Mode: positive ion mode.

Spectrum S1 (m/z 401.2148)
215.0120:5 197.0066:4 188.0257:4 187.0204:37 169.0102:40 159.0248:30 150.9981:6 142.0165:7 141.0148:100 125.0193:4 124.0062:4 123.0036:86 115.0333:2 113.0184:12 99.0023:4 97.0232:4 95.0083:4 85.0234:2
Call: Ion C20H33O8+, likely [M+H]+ of C20H32O8; structure open. Some main peaks are unassigned, so the spectrum may be mixed. RT 7.3 min.

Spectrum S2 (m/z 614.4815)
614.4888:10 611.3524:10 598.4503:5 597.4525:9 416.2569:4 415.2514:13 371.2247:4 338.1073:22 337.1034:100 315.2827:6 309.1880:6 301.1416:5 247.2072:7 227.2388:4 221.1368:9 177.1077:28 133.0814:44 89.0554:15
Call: Ion formula probably C31H68NO10+. RT 7.3 min.

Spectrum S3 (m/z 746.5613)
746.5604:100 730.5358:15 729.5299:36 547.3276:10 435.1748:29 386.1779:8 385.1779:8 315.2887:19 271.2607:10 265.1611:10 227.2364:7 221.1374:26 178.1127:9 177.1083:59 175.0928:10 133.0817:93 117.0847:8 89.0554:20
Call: Ion formula probably C37H80NO13+. This scan alone may not settle the call. RT 7.3 min.

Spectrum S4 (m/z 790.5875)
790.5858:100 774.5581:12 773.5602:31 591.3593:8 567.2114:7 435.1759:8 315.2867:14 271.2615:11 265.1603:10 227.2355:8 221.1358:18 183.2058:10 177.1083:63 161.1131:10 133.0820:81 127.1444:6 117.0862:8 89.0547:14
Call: The ion is C39H84NO14+. This scan alone may not settle the call. Some main peaks are unassigned, so the spectrum may be mixed. RT 7.3 min.

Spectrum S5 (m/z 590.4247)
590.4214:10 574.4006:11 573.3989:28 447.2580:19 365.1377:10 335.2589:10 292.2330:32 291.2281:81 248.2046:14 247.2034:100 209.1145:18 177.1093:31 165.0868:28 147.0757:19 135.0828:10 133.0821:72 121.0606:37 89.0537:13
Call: The ion is C31H60NO9+. This scan alone may not settle the call. Some main peaks are unassigned, so the spectrum may be mixed. RT 7.3 min.

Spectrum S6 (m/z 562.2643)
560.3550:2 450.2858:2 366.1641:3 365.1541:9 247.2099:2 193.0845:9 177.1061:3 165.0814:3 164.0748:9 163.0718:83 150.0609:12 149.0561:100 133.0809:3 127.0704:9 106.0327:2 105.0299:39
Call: Ion formula probably C29H40NO10+. This ion alone may not settle the call. Some main peaks are unassigned, so the spectrum may be mixed. RT 7.3 min.

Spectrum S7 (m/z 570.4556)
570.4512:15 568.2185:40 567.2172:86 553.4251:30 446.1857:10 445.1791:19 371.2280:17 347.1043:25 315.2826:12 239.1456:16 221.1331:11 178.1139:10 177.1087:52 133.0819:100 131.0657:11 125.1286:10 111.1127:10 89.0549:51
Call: Ion formula probably C29H64NO9+. This scan alone may not settle the call. Some main peaks are unassigned, so the spectrum may be mixed. RT 7.4 min.

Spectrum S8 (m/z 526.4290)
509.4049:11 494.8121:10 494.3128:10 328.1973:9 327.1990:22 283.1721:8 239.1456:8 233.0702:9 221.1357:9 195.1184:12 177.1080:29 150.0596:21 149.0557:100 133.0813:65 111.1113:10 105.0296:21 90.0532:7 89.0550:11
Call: Ion formula probably C27H60NO8+. This scan alone may not settle the call. Some main peaks are unassigned, so the spectrum may be mixed. RT 7.4 min.

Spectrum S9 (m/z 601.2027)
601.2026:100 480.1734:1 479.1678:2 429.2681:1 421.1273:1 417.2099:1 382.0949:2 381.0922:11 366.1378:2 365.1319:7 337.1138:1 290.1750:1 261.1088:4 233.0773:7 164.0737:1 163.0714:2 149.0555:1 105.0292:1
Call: Ion formula probably C32H34NaO10+. This scan alone may not settle the call. RT 7.4 min.
Assigned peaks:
  233.0773 C11H14NaO4+
  261.1088 C13H18NaO4+
  365.1319 C29H17+
  381.0922 C19H18NaO7+
  421.1273 C24H21O7+
  601.2026 C32H34NaO10+ precursor

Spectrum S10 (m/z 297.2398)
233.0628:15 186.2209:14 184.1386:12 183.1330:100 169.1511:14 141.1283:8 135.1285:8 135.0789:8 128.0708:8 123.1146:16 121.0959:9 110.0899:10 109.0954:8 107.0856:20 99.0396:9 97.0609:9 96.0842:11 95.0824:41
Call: Ion formula probably C18H33O3+. This scan alone may not settle the call. Some main peaks are unassigned, so the spectrum may be mixed. RT 7.4 min.

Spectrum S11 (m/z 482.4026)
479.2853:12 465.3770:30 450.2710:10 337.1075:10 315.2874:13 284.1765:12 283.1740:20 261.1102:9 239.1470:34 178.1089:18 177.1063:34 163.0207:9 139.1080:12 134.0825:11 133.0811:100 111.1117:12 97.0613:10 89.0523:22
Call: The ion is C25H56NO7+. This scan alone may not settle the call. Some main peaks are unassigned, so the spectrum may be mixed. RT 7.4 min.

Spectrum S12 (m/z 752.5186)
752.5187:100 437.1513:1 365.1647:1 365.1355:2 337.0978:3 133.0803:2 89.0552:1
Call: Ion formula probably C42H75NO8P+. This scan alone may not settle the call. RT 7.4 min.
Assigned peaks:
  337.0978 C20H18O3P+
  752.5187 C42H75NO8P+ precursor

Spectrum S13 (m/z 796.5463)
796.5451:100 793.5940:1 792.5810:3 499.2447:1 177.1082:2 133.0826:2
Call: Ion formula probably C44H79NO9P+. This scan alone may not settle the call. RT 7.5 min.

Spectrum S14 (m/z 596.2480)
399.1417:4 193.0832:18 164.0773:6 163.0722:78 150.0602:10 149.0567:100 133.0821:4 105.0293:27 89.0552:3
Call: Ion formula probably C32H38NO10+. This ion alone may not settle the call. Some main peaks are unassigned, so the spectrum may be mixed. RT 7.5 min.

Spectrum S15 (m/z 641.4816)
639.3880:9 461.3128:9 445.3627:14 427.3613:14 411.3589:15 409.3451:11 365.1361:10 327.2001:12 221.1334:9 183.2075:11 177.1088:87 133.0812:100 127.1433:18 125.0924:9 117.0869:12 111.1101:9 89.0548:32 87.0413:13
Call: Ion C33H69O11+, likely [M+H]+ of C33H68O11; structure open. Some main peaks are unassigned, so the spectrum may be mixed. RT 7.5 min.

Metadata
Species: Homo sapiens
Acquired on: maXis
Study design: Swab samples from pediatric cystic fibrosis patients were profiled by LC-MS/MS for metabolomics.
Clinical group: pediatric cystic fibrosis
Method: maXis LC-MS/MS
Title: Pediatric CF samples
